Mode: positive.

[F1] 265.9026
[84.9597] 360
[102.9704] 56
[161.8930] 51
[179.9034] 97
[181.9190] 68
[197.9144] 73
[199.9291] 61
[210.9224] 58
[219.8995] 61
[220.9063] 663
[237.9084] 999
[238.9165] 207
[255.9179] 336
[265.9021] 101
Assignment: Likely inorganic or metal-containing ion. It comes off at 1.9 min.

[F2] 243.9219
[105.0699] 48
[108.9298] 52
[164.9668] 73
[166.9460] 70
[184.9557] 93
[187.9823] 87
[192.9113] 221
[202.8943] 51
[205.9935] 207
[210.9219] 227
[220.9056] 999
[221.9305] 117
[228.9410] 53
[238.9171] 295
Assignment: Likely inorganic or metal-containing ion. It comes off at 1.9 min.

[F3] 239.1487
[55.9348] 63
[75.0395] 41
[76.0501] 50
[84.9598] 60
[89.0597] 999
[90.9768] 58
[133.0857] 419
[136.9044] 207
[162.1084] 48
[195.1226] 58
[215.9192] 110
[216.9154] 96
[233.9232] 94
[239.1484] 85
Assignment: Likely pentaethylene glycol, OCCOCCOCCOCCOCCO (C10H22O6, [M+H]+). It comes off at 1.9 min.
Structure candidates for C10H22O6 [M+H]+, most likely first: pentaethylene glycol, OCCOCCOCCOCCOCCO 0.72; not listed 0.28

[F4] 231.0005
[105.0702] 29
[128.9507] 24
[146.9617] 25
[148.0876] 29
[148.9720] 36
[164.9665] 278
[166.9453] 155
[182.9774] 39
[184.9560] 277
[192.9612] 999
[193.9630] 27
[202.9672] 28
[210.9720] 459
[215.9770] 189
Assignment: Likely inorganic or metal-containing ion. It comes off at 1.9 min.

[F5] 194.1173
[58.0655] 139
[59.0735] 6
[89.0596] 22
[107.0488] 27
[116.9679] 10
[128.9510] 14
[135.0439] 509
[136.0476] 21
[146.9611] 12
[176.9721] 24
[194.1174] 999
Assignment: Main product ions: 135.0439 C8H7O2+, 107.0488 C7H7O+, 58.0655 C3H8N+. Tentatively (4-carboxyphenyl)methyl-trimethylazanium, C[N+](C)(C)Cc1ccc(C(=O)O)cc1 or a related isomer (C11H16NO2, [M]+). It comes off at 2.0 min.
Structure candidates for C11H16NO2 [M]+, most likely first: (4-carboxyphenyl)methyl-trimethylazanium, C[N+](C)(C)Cc1ccc(C(=O)O)cc1 0.35; (3-carboxyphenyl)methyl-trimethylazanium, C[N+](C)(C)Cc1cccc(C(=O)O)c1 0.06; not listed 0.59

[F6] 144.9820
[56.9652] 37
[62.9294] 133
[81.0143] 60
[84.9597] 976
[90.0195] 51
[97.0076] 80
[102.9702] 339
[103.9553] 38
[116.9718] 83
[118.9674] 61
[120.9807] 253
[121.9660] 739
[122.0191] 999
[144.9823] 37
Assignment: Likely inorganic or metal-containing ion. It comes off at 2.0 min.

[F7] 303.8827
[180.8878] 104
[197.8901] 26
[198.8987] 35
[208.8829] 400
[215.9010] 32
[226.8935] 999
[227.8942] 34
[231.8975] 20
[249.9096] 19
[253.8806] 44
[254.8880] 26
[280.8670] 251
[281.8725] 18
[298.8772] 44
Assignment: Likely inorganic or metal-containing ion. It comes off at 2.0 min.

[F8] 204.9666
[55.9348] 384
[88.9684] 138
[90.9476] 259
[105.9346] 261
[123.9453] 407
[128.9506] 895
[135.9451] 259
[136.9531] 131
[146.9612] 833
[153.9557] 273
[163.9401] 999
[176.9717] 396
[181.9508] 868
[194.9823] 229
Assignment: Likely inorganic or metal-containing ion. It comes off at 2.0 min.

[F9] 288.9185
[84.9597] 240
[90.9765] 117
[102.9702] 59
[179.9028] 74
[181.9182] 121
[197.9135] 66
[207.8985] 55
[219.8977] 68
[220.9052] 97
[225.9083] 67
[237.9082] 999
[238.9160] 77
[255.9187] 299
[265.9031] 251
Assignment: Likely inorganic or metal-containing ion. It comes off at 2.0 min.

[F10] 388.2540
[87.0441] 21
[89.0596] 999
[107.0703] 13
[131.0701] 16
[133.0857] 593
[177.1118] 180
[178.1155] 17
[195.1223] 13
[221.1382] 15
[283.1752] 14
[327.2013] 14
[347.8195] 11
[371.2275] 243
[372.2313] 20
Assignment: Tentatively Octaethylene glycol, OCCOCCOCCOCCOCCOCCOCCOCCO (C16H34O9, [M+NH4]+). Class: Organooxygen compounds. It comes off at 2.0 min.
Structure candidates for C16H34O9 [M+NH4]+, most likely first: Octaethylene glycol, OCCOCCOCCOCCOCCOCCOCCOCCO 0.54; not listed 0.46

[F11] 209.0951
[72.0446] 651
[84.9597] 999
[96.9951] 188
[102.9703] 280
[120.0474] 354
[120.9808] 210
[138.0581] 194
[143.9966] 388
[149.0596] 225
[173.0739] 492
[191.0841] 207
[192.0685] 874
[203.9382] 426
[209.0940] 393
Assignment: Losses from the precursor: NH3 to 192.0685, H2O to 191.0841, 2 H2O to 173.0739. It comes off at 2.0 min.

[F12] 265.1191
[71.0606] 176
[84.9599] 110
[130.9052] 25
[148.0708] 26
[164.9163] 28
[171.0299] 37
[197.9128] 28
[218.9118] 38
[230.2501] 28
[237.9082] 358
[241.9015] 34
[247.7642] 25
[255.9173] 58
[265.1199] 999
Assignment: Unassigned. It comes off at 2.0 min.

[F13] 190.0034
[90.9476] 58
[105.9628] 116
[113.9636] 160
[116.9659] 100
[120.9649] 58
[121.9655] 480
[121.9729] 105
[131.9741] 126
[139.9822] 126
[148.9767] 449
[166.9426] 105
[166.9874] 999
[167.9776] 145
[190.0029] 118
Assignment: Likely inorganic or metal-containing ion. It comes off at 2.0 min.

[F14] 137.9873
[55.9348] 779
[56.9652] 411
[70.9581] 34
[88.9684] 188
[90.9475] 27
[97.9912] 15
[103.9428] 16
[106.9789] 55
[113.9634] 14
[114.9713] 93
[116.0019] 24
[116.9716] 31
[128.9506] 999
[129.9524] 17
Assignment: Likely inorganic or metal-containing ion. It comes off at 2.0 min.

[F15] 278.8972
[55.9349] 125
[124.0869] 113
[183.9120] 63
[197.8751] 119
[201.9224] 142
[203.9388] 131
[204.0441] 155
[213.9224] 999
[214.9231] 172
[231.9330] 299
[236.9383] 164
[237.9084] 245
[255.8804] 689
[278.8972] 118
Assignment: Likely inorganic or metal-containing ion. It comes off at 2.0 min.

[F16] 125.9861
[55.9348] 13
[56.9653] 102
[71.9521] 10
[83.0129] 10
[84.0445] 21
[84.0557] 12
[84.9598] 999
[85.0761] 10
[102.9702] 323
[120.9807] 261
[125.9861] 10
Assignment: Probably not a sample metabolite as such: calcium adduct ion, CaC3H4NO2+. It comes off at 2.1 min.

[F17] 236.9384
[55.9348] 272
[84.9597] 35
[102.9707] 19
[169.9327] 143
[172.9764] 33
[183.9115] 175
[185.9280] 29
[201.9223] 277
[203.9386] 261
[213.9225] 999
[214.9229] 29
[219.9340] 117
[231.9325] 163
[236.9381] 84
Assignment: Likely inorganic or metal-containing ion. It comes off at 2.1 min.

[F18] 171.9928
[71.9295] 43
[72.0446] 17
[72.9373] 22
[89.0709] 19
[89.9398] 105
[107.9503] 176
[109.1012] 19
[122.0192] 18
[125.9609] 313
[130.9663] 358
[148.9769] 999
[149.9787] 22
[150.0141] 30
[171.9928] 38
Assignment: Likely inorganic or metal-containing ion. It comes off at 2.1 min.

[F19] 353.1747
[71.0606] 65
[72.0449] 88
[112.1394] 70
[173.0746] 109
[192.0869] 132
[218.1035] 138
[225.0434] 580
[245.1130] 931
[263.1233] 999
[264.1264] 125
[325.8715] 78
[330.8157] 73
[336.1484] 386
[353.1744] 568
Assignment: Losses from the precursor: NH3 to 336.1484. It comes off at 2.1 min.

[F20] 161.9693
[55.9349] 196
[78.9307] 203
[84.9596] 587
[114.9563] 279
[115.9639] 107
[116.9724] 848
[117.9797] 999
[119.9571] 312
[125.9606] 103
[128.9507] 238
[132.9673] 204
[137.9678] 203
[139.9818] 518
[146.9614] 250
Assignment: Likely inorganic or metal-containing ion. It comes off at 2.1 min.

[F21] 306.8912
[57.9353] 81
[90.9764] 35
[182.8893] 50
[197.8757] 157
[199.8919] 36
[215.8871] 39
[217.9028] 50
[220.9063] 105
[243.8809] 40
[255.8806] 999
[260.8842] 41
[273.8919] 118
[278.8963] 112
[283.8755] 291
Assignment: Likely inorganic or metal-containing ion. It comes off at 2.1 min.

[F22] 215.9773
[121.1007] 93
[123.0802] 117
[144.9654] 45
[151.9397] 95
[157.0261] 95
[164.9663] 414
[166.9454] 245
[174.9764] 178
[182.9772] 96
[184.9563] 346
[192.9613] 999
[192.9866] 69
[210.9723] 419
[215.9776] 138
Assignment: Likely inorganic or metal-containing ion. It comes off at 2.1 min.

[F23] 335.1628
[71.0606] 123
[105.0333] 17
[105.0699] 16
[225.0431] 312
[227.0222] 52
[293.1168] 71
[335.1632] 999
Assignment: Likely siloxane background ion. It comes off at 2.1 min.

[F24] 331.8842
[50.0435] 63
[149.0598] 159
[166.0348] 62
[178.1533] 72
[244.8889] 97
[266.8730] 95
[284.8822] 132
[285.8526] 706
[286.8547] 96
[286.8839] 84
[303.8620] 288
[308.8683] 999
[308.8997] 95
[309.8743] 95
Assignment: Likely inorganic or metal-containing ion. It comes off at 2.1 min.

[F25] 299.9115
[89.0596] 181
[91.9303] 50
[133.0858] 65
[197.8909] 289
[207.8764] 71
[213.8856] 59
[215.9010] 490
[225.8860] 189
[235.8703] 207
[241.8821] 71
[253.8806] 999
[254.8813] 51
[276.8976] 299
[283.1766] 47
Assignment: Likely inorganic or metal-containing ion. It comes off at 2.2 min.

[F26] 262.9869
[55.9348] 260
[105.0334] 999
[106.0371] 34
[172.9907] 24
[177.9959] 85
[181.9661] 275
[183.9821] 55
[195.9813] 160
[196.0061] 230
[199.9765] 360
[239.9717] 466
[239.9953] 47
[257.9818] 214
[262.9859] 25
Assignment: Likely inorganic or metal-containing ion. It comes off at 2.2 min.

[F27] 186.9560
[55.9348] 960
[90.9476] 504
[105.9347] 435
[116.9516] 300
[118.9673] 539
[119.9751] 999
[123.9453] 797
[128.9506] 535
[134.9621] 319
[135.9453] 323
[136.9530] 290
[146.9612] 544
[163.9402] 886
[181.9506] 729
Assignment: Likely inorganic or metal-containing ion. It comes off at 2.2 min.

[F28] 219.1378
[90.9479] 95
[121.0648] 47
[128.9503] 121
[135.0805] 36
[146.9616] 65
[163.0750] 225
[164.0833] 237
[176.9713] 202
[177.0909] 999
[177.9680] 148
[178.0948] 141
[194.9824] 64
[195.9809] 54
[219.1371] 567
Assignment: Ion formula probably C14H19O2+. The call may need more than this one scan. It comes off at 2.2 min.
Structure candidates for C14H18O2 [M+H]+, most likely first: 2,2,7,7-tetramethyl-3,6-dihydrofuro[3,2-g][1]benzofuran, CC1(C)Cc2ccc3c(c2O1)OC(C)(C)C3 0.17; 2,2-dimethyl-7-(2-methylprop-2-enoxy)-3H-1-benzofuran, C=C(C)COc1cccc2c1OC(C)(C)C2 0.12; not listed 0.71

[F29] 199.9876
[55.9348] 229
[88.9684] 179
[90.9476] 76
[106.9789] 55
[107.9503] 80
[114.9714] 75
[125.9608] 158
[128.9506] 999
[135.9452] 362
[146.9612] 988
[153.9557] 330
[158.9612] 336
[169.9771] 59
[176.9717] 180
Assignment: Likely inorganic or metal-containing ion. It comes off at 2.2 min.

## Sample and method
MS platform: Q Exactive
Method: Luna 1.6 um C18 PS
Run type: blank
Title: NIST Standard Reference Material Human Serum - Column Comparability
